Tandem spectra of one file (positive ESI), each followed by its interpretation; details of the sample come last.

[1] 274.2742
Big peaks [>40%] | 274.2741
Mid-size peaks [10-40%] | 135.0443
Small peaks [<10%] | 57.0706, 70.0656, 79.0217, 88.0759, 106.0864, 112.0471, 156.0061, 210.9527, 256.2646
Ion formula C16H36NO2+; adduct and structure open. Elutes at 803 s.

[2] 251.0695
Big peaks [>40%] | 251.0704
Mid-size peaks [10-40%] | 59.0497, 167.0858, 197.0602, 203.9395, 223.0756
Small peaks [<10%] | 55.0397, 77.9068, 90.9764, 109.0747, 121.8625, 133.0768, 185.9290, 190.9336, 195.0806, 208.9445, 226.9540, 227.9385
Tentative composition C16H11O3+. Elutes at 805 s.

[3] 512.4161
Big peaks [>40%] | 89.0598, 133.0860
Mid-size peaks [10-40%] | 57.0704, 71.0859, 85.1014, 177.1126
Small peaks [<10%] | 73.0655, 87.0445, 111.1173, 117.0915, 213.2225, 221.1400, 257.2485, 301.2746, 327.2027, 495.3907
[M+NH4]+ of C26H54O8; a weak lead is Dodecylheptaglycol, CCCCCCCCCCCCOCCOCCOCCOCCOCCOCCOCCO or something close to it. Confidence 0.54. Elutes at 807 s.
Assigned peaks: 495.3907 C26H55O8+ (loss of NH3); 327.2027 C14H31O8+; 257.2485 C16H33O2+; 177.1126 C8H17O4+; 133.0860 C6H13O3+; 117.0915 C6H13O2+; 89.0598 C4H9O2+; 85.1014 C6H13+; 73.0655 C4H9O+; 71.0859 C5H11+; 57.0704 C4H9+
Ranked candidates for C26H54O8 [M+NH4]+: Dodecylheptaglycol, CCCCCCCCCCCCOCCOCCOCCOCCOCCOCCOCCO: 54%; something else: 46%

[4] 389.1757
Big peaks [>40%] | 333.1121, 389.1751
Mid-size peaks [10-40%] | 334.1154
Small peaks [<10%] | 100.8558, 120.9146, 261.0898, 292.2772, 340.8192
Tentative composition C25H25O4+. Another ion of the same compound would help confirm this. Confidence 0.73. Elutes at 801 s.
Assigned peaks: 389.1751 C25H25O4+ precursor; 333.1121 C21H17O4+ (loss of C4H8)

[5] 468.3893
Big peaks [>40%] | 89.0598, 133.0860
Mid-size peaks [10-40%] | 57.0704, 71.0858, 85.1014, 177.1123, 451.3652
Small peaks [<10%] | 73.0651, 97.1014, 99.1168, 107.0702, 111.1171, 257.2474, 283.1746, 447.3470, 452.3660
[M+NH4]+ of C24H50O7; a weak lead is Hexaethylene glycol monododecyl ether, CCCCCCCCCCCCOCCOCCOCCOCCOCCOCCO or something close to it. Confidence 0.57. Elutes at 807 s.
Assigned peaks: 451.3652 C24H51O7+ (loss of NH3); 283.1746 C12H27O7+; 257.2474 C16H33O2+; 85.1014 C6H13+; 73.0651 C4H9O+; 71.0858 C5H11+; 57.0704 C4H9+
Ranked candidates for C24H50O7 [M+NH4]+: Hexaethylene glycol monododecyl ether, CCCCCCCCCCCCOCCOCCOCCOCCOCCOCCO: 57%; something else: 43%

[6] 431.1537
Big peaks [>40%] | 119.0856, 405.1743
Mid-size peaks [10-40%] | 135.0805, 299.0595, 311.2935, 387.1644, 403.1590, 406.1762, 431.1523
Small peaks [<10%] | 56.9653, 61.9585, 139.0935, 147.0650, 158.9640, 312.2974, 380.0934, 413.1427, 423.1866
Neutral losses: CO to 403.1590, CO2 to 387.1644. Low-mass fragments fit 135.0805 C9H11O+, 119.0856 C9H11+. Elutes at 804 s.

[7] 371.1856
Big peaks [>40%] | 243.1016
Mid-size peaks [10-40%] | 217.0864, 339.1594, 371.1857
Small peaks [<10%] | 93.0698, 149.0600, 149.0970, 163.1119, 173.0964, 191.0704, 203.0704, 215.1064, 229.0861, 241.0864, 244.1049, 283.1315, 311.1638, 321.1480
Ion C22H27O5+, likely [M+H]+ of C22H26O5; structure open. Confidence 0.82. Elutes at 801 s.
Assigned peaks: 371.1857 C22H27O5+ precursor; 339.1594 C21H23O4+ (loss of CH4O); 311.1638 C20H23O3+ (loss of C2H4O2); 243.1016 C15H15O3+; 229.0861 C14H13O3+; 217.0864 C13H13O3+; 203.0704 C12H11O3+; 173.0964 C12H13O+; 163.1119 C11H15O+; 149.0600 C9H9O2+

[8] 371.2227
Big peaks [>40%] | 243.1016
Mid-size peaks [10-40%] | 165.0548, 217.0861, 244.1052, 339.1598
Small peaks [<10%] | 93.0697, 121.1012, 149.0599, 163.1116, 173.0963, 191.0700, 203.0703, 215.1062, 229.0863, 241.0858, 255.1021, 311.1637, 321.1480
Tentative composition C23H31O4+. Confidence 0.67. Elutes at 807 s.
Assigned peaks: 311.1637 C20H23O3+ (loss of C3H8O); 243.1016 C15H15O3+; 241.0858 C15H13O3+; 229.0863 C14H13O3+; 217.0861 C13H13O3+; 203.0703 C12H11O3+; 173.0963 C12H13O+; 165.0548 C9H9O3+; 163.1116 C11H15O+; 149.0599 C9H9O2+

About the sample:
MS platform: Q-Exactive plus
Preparation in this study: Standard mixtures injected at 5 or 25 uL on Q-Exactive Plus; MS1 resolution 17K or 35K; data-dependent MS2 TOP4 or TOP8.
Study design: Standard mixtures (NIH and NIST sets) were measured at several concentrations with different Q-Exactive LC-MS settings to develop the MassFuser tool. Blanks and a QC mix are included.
Dose: concentration level 1
Method: MS1 resolution 17K, TOP8
Run type: standard
Material: NIH standard mixture
Project: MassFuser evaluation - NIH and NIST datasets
